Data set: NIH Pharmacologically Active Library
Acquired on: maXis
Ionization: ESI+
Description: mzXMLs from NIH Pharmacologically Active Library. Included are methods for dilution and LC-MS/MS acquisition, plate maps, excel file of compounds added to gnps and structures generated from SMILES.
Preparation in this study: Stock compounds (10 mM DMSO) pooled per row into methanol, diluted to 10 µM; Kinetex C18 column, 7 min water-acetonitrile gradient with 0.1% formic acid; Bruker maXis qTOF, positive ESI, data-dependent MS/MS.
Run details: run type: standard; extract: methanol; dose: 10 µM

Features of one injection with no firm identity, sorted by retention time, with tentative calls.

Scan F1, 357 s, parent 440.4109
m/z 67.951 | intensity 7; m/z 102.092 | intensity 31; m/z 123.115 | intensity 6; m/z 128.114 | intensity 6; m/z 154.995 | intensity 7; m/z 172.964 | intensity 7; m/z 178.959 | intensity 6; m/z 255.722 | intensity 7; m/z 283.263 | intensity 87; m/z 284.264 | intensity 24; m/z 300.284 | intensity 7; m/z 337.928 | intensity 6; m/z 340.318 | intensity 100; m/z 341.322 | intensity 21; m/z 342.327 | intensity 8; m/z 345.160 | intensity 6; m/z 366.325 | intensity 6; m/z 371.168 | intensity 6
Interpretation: Likely formula C27H53NO3 ([M+H]+, ion C27H54NO3+). A better scan would help confirm this. (p = 0.91).
Ranked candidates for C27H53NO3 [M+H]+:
- 0.18 CCCCCCCCCCCCCCCC(=O)OCCN1C(C)(C)CC(O)CC1(C)C (in silico)
- 0.82 other
Assigned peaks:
- 102.092: C5H12NO+
- 123.115: C9H15+
- 283.263: C18H35O2+
- 340.318: C21H42NO2+

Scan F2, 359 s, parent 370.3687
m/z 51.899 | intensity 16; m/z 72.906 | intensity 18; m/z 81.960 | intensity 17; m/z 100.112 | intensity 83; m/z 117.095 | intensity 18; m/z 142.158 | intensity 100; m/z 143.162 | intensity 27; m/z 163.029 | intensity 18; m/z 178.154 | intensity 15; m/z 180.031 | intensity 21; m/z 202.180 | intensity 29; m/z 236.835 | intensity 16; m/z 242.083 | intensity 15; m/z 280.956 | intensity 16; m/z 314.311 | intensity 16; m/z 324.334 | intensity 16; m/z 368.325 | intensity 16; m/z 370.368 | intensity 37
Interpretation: Ion formula probably C23H48NO2+. Some main peaks are unassigned, so the spectrum may be mixed.

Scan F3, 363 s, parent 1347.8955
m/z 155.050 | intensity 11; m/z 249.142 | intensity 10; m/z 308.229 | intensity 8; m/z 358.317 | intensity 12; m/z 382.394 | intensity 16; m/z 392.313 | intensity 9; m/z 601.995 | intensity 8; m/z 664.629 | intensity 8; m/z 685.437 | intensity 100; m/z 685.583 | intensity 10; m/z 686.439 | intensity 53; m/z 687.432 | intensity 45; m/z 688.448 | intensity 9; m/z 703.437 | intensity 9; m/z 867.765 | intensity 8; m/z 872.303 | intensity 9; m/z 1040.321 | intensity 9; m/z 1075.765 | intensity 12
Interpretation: Ion formula probably C84H126NaO8P2+. Another ion of the same compound would help confirm this. Some main peaks are unassigned, so the spectrum may be mixed.

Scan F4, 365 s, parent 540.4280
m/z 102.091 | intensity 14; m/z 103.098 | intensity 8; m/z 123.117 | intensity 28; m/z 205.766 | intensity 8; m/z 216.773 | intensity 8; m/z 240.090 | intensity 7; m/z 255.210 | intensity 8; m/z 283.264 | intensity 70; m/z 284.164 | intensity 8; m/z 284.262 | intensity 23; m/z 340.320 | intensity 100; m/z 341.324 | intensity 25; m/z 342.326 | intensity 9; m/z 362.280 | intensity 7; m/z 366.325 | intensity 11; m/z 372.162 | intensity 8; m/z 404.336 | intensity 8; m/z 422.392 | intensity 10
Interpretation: Ion formula probably C31H58NO6+. A better scan would help confirm this. (p = 0.74).
Assigned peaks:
- 102.091: C5H12NO+
- 123.117: C9H15+
- 255.210: C19H27+
- 283.264: C18H35O2+
- 284.164: C18H22NO2+
- 340.320: C21H42NO2+
- 404.336: C22H46NO5+

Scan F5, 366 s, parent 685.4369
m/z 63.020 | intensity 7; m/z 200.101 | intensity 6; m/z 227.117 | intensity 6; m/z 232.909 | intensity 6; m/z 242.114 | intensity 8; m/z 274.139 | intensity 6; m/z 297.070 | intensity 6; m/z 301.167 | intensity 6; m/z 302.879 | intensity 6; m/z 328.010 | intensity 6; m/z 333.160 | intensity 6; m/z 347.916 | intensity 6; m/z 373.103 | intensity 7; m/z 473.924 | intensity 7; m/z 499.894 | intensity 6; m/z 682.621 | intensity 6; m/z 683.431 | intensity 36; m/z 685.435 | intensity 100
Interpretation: The ion is C42H63NaO4P+. Another ion of the same compound would help confirm this.

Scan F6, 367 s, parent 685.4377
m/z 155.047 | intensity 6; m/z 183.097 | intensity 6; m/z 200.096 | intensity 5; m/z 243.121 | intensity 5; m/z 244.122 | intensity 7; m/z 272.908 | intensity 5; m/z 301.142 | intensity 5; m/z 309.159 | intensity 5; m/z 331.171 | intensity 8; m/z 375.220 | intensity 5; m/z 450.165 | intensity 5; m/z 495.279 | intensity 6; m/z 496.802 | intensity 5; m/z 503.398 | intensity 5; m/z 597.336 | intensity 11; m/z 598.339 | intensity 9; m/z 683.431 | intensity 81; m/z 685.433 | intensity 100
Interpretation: The ion is C42H63NaO4P+. Another ion of the same compound would help confirm this.

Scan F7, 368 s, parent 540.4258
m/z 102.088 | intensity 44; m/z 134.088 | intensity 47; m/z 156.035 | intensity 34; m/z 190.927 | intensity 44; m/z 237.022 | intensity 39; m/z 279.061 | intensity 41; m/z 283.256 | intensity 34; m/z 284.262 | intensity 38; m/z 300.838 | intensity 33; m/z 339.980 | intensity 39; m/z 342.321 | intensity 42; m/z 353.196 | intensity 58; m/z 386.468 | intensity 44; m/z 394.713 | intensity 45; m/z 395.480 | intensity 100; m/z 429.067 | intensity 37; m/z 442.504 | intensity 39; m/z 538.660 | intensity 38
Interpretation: Ion formula probably C31H58NO6+. A better scan would help confirm this. Some main peaks are unassigned, so the spectrum may be mixed.

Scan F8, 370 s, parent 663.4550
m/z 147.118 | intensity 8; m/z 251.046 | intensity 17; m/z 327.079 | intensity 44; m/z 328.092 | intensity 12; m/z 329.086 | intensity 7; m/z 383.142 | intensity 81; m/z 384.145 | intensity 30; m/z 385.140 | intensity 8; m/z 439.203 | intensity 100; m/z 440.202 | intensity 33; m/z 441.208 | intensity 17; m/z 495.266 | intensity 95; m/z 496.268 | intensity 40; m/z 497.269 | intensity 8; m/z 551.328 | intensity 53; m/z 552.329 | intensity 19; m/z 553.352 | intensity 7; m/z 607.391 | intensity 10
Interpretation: Likely Tris(2,4-di-tert-butylphenyl)phosphate, CC(C)(C)c1ccc(OP(=O)(Oc2ccc(C(C)(C)C)cc2C(C)(C)C)Oc2ccc(C(C)(C)C)cc2C(C)(C)C)c(C(C)(C)C)c1 (C42H63O4P, [M+H]+). Likely class: Organic phosphoric acids and derivatives. (p = 0.79).
Ranked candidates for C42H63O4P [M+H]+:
- 0.79 Tris(2,4-di-tert-butylphenyl)phosphate, CC(C)(C)c1ccc(OP(=O)(Oc2ccc(C(C)(C)C)cc2C(C)(C)C)Oc2ccc(C(C)(C)C)cc2C(C)(C)C)c(C(C)(C)C)c1
- 0.21 other
Assigned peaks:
- 147.118: C11H15+
- 383.142: C22H24O4P+
- 439.203: C26H32O4P+
- 495.266: C30H40O4P+
- 551.328: C34H48O4P+
- 607.391: C38H56O4P+

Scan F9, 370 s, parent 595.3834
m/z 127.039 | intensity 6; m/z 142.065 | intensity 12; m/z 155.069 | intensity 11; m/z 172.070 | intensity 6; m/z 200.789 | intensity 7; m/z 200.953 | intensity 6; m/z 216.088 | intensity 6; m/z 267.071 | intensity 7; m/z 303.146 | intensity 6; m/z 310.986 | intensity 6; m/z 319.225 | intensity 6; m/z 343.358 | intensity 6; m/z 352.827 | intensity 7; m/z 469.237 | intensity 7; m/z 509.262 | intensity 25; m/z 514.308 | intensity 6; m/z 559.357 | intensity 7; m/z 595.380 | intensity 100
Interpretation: Ion formula probably C33H55O9+. A better scan would help confirm this.

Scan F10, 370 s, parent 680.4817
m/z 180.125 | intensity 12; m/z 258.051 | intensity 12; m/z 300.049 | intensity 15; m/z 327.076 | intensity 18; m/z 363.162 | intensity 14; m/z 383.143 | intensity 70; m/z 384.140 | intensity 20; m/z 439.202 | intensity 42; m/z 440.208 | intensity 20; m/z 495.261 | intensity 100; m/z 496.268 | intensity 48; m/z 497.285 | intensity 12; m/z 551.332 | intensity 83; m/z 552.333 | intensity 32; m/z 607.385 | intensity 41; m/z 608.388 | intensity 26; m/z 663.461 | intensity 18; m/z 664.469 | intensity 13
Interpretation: Ion formula probably C42H67NO4P+. (p = 0.86).
Assigned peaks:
- 383.143: C22H24O4P+
- 439.202: C26H32O4P+
- 495.261: C30H40O4P+
- 497.285: C30H42O4P+
- 551.332: C34H48O4P+
- 607.385: C38H56O4P+
- 608.388: C37H55NO4P+

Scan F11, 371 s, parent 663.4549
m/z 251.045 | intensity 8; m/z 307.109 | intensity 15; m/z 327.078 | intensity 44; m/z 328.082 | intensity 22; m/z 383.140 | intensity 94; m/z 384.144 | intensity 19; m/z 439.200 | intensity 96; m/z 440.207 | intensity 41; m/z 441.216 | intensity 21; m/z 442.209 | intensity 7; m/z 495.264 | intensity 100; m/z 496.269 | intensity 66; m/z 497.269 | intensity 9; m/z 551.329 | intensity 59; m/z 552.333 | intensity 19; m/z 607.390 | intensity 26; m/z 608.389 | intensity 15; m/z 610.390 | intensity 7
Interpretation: Likely Tris(2,4-di-tert-butylphenyl)phosphate, CC(C)(C)c1ccc(OP(=O)(Oc2ccc(C(C)(C)C)cc2C(C)(C)C)Oc2ccc(C(C)(C)C)cc2C(C)(C)C)c(C(C)(C)C)c1 (C42H63O4P, [M+H]+). Likely class: Organic phosphoric acids and derivatives. (p = 0.80).
Ranked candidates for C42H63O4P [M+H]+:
- 0.80 Tris(2,4-di-tert-butylphenyl)phosphate, CC(C)(C)c1ccc(OP(=O)(Oc2ccc(C(C)(C)C)cc2C(C)(C)C)Oc2ccc(C(C)(C)C)cc2C(C)(C)C)c(C(C)(C)C)c1
- 0.20 other
Assigned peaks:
- 251.045: C12H12O4P+
- 383.140: C22H24O4P+
- 439.200: C26H32O4P+
- 441.216: C26H34O4P+
- 495.264: C30H40O4P+
- 551.329: C34H48O4P+
- 607.390: C38H56O4P+

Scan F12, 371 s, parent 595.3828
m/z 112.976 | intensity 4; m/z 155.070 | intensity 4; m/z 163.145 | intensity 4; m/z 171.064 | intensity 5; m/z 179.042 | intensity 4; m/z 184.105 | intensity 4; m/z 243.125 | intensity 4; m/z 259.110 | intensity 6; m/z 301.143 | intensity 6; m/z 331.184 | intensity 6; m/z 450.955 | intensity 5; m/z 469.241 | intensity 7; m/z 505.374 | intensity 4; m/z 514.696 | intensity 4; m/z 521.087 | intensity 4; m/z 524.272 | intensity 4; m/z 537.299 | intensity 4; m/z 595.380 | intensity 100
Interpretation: Ion formula probably C33H55O9+. A better scan would help confirm this.

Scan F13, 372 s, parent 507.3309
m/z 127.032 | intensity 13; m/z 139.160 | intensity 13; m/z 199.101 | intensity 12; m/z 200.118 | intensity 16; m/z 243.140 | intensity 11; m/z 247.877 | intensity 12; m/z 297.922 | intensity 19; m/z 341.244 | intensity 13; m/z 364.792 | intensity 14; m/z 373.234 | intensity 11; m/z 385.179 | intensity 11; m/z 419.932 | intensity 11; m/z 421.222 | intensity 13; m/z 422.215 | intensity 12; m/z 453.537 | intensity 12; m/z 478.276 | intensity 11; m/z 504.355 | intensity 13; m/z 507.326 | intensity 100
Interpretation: Ion formula probably C29H47O7+. A better scan would help confirm this.

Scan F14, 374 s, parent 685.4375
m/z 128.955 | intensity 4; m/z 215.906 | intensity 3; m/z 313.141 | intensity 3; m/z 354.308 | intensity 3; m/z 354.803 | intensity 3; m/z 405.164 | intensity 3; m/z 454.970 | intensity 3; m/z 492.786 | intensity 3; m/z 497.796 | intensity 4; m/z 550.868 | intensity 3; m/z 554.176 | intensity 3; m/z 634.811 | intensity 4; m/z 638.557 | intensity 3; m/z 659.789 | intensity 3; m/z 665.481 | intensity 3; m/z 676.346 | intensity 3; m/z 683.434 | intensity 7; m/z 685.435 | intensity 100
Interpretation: The ion is C42H63NaO4P+. Another ion of the same compound would help confirm this.

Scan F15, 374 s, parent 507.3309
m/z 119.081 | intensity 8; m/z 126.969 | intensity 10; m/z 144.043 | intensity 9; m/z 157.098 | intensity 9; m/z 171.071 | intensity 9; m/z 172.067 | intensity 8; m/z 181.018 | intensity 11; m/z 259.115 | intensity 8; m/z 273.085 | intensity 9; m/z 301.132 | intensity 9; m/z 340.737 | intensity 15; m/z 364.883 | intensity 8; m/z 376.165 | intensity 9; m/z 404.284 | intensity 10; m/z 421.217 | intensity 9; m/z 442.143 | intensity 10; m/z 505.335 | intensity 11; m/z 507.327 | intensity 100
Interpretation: Ion formula probably C29H47O7+. A better scan would help confirm this.

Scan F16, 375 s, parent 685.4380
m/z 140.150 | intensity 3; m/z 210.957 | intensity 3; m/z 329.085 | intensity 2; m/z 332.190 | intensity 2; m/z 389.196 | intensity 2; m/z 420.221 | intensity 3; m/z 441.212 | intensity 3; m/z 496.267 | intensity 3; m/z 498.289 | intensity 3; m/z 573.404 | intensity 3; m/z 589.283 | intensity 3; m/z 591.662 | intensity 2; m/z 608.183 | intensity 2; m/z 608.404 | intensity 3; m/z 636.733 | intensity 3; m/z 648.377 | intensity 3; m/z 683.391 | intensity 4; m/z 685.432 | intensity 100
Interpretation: The ion is C42H63NaO4P+. Another ion of the same compound would help confirm this.

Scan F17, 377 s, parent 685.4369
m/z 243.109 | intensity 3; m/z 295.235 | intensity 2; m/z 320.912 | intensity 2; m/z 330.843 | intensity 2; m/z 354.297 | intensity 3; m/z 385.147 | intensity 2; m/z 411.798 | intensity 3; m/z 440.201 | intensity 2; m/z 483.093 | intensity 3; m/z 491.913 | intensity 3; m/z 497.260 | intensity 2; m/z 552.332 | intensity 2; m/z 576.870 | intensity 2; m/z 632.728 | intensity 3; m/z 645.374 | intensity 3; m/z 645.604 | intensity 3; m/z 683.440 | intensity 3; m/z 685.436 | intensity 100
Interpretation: The ion is C42H63NaO4P+. Another ion of the same compound would help confirm this.

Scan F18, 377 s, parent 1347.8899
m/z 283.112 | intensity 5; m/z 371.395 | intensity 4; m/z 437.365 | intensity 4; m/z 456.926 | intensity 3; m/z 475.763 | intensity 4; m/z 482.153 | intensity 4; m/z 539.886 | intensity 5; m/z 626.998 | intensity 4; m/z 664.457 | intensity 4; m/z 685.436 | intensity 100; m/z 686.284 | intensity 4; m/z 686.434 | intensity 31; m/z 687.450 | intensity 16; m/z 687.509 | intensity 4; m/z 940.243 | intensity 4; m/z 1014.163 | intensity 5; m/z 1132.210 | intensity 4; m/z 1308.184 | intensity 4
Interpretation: The ion is C84H126NaO8P2+. Another ion of the same compound would help confirm this. Some main peaks are unassigned, so the spectrum may be mixed.

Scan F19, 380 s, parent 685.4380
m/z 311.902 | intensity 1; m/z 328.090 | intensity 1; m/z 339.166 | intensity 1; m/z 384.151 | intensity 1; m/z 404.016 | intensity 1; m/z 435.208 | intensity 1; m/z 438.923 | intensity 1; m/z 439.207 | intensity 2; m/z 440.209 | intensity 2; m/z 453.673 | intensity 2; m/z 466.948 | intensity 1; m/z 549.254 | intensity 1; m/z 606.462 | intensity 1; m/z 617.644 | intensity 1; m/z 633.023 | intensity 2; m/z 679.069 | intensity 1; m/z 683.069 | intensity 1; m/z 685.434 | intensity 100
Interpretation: The ion is C42H63NaO4P+. Another ion of the same compound would help confirm this.

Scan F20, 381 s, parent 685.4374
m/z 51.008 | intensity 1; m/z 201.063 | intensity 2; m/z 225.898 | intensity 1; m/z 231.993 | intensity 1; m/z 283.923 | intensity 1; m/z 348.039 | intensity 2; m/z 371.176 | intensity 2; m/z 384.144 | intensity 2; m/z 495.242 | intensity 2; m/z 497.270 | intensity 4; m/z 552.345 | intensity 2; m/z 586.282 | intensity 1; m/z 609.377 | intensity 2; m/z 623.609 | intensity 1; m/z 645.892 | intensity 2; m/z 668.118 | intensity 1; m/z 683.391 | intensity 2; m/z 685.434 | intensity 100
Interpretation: Ion formula probably C42H63NaO4P+. Another ion of the same compound would help confirm this.

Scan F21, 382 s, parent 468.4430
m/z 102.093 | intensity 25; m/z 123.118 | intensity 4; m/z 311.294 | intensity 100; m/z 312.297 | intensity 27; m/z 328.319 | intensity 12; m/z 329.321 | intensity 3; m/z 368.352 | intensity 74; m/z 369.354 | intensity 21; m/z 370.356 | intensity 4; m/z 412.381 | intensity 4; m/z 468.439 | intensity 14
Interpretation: Tentatively CCCCCCCCCCCCCCCCCC(=O)OCCN1C(C)(C)CC(O)CC1(C)C or a related isomer (C29H57NO3, [M+H]+). (p = 0.62).
Ranked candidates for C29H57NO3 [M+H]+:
- 0.62 CCCCCCCCCCCCCCCCCC(=O)OCCN1C(C)(C)CC(O)CC1(C)C
- 0.38 other
Assigned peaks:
- 102.093: C5H12NO+
- 311.294: C20H39O2+
- 328.319: C20H42NO2+
- 368.352: C23H46NO2+
- 468.439: precursor

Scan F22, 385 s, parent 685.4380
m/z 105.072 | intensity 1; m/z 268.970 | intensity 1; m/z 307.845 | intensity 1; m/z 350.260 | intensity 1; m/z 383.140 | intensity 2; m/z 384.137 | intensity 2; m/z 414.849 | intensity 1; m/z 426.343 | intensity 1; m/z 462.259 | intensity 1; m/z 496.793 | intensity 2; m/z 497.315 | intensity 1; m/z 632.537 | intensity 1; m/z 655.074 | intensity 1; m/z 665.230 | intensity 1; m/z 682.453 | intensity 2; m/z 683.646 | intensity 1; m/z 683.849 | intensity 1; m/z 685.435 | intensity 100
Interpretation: Ion formula probably C42H63NaO4P+. Another ion of the same compound would help confirm this.

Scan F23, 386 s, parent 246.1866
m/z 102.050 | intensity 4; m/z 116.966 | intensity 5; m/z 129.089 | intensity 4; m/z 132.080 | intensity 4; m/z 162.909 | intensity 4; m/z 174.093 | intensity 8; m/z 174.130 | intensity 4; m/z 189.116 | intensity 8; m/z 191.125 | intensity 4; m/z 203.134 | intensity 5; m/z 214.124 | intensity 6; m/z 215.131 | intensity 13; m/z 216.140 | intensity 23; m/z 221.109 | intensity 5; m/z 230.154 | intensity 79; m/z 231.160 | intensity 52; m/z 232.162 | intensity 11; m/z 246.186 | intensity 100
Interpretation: Ion formula probably C16H24NO+. A better scan would help confirm this. (p = 0.65).
Assigned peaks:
- 132.080: C9H10N+
- 216.140: C14H18NO+
- 230.154: C15H20NO+
- 246.186: precursor

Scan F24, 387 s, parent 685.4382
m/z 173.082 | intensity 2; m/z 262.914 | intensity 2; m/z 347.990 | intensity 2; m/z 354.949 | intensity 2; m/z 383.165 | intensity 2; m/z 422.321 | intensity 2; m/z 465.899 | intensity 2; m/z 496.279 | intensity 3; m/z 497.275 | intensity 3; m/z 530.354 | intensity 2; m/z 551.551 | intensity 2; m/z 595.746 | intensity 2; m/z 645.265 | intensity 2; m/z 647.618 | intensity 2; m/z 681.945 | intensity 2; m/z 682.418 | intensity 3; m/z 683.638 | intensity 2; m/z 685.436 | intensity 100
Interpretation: The ion is C42H63NaO4P+. Another ion of the same compound would help confirm this.

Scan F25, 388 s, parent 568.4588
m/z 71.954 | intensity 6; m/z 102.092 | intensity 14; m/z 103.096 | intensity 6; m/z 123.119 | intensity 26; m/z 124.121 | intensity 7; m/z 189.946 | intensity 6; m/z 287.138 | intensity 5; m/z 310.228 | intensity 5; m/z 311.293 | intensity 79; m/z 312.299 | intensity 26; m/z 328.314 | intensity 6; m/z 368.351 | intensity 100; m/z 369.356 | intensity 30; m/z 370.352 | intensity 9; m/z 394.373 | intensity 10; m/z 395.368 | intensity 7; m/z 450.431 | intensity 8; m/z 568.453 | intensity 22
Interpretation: Likely formula C33H61NO6 ([M+H]+, ion C33H62NO6+). (p = 0.81).
Ranked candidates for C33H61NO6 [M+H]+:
- 0.21 CCCCCCCCCCCCCCCCCC(=O)OCCN1C(C)(C)CC(OC(=O)CCC(=O)O)CC1(C)C (in silico)
- 0.79 other
Assigned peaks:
- 102.092: C5H12NO+
- 311.293: C20H39O2+
- 368.351: C23H46NO2+
- 450.431: C29H56NO2+
- 568.453: precursor
